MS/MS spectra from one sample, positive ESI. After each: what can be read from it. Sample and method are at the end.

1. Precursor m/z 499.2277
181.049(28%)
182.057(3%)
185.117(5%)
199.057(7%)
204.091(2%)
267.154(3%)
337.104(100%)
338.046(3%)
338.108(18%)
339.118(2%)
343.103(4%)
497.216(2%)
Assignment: Ion formula probably C26H36NaO8+. This ion alone may not settle the call. It comes off at 2.9 min.

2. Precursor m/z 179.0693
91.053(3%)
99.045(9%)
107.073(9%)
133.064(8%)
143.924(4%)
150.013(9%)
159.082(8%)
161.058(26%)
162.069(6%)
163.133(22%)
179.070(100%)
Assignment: Likely formula C10H10O3 ([M+H]+, ion C10H11O3+). It comes off at 3.0 min.

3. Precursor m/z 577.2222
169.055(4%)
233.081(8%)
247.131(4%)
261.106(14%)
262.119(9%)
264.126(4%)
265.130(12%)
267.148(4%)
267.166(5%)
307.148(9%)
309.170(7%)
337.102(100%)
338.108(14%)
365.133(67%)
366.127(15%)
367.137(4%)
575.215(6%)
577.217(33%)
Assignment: Likely formula C27H38O12 ([M+Na]+, ion C27H38NaO12+). This ion alone may not settle the call. It comes off at 3.1 min.

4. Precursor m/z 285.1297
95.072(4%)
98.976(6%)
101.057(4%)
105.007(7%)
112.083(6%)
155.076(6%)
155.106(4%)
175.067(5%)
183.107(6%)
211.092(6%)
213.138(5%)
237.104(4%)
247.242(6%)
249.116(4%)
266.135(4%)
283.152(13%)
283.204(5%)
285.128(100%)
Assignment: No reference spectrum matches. Formula: undetermined. It comes off at 2.9 min.

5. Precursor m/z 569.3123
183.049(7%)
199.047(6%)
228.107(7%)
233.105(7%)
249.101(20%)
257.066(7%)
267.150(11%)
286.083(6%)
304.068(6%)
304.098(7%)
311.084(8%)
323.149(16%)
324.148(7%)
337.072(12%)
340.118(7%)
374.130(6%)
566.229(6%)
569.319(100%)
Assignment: Ion formula probably C24H50NaO13+. This ion alone may not settle the call. It comes off at 2.9 min.

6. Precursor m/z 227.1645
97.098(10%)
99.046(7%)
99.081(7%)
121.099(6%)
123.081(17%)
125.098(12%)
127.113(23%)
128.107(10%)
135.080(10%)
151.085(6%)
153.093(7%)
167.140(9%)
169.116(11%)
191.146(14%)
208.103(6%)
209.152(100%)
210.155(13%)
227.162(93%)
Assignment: Likely formula C13H22O3 ([M+H]+, ion C13H23O3+). It comes off at 3.0 min.

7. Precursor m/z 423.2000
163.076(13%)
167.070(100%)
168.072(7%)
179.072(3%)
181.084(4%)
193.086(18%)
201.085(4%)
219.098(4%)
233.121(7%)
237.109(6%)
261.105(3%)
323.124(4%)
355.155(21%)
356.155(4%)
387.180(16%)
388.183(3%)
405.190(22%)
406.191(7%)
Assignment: Tentatively 5,5'-Dimethoxysecoisolariciresinol, COc1cc(CC(CO)C(CO)Cc2cc(OC)c(O)c(OC)c2)cc(OC)c1O (C22H30O8, [M+H]+). It comes off at 3.0 min.
Ranked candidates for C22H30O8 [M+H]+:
- 5,5'-Dimethoxysecoisolariciresinol, COc1cc(CC(CO)C(CO)Cc2cc(OC)c(O)c(OC)c2)cc(OC)c1O 58%
- something else 42%

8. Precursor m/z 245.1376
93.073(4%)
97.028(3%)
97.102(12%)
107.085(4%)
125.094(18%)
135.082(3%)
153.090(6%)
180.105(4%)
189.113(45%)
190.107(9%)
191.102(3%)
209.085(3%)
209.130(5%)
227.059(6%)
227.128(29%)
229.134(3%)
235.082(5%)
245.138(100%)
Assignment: Ion formula probably C12H21O5+. It comes off at 3.0 min.

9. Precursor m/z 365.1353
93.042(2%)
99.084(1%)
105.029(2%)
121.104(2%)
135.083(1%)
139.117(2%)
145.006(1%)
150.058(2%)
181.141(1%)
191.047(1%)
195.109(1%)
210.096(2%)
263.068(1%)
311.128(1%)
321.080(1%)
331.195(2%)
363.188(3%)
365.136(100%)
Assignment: Composition C20H22NaO5+; not identified further. This ion alone may not settle the call. It comes off at 3.1 min.

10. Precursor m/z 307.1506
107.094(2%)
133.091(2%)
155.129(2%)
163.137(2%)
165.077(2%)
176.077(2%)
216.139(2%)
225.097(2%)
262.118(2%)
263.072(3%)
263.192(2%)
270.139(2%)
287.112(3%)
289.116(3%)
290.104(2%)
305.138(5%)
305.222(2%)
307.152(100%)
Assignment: Ion formula probably C17H23O5+. The call may need more than this one scan. It comes off at 3.0 min.

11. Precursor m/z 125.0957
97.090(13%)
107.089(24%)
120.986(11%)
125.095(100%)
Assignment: Ion formula probably C8H13O+. Possibly formed in the source. It comes off at 3.1 min.

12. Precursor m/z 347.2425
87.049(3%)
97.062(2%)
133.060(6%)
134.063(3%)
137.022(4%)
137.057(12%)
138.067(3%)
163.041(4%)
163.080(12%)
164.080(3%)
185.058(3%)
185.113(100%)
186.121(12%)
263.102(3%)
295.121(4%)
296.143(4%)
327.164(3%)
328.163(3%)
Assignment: Composition C16H36NaO6+; not identified further. A better scan would help confirm this. It comes off at 3.0 min.

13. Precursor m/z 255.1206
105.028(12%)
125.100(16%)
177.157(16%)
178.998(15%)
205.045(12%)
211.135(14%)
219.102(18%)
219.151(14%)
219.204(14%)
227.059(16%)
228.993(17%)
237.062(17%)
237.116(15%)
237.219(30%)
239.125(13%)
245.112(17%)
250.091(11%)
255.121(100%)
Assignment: Composition C11H20NaO5+; not identified further. This ion alone may not settle the call. It comes off at 3.1 min.

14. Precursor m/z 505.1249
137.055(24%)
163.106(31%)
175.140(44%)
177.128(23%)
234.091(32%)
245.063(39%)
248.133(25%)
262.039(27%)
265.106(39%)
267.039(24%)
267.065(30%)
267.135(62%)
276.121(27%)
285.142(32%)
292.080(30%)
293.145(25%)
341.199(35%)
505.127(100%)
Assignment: Likely formula C22H26O12 ([M+Na]+, ion C22H26NaO12+). This ion alone may not settle the call. It comes off at 2.9 min.

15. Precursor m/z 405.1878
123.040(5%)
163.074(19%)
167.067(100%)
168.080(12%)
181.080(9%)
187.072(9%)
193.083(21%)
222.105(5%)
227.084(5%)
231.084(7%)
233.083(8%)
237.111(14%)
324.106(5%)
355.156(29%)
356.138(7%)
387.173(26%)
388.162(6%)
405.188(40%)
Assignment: Composition C22H29O7+; not identified further. A better scan would help confirm this. Much of the strong signal is not assigned to this ion. It comes off at 3.0 min.

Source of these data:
Organism: Homo sapiens
MS platform: maXis
This injection: clinical group: deceased; treatment: decomposition of donor body outdoors; material: skin swab; extract: 80% methanol; method: reverse phase C18, positive ESI, maXis II
Project: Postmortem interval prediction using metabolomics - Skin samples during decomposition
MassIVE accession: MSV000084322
